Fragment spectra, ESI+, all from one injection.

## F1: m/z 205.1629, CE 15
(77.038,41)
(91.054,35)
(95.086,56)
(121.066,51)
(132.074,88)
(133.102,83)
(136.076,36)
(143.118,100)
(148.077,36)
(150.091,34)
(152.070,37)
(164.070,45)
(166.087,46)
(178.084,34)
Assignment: Likely multiply charged ion. Another ion of the same compound would help confirm this. Estimated probability 0.90. Retention 24.6 min.

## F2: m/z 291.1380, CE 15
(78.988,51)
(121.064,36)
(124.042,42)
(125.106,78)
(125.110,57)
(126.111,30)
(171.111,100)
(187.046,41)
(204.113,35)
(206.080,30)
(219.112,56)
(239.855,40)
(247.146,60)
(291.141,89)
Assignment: Neutral losses: CO2 to 247.146. The spectrum may be mixed. Retention 24.7 min.

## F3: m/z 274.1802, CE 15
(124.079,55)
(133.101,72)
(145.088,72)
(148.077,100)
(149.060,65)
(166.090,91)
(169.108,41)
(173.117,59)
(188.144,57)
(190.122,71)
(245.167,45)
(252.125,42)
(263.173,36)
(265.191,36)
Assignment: Not annotated. The spectrum may be mixed. Retention 24.7 min.

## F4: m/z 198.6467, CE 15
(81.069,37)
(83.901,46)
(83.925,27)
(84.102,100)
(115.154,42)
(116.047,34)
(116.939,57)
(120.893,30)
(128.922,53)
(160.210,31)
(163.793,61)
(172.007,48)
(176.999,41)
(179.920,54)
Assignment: Not annotated. Retention 24.8 min.

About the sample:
Acquired on: Waters SYNAPT G2-S
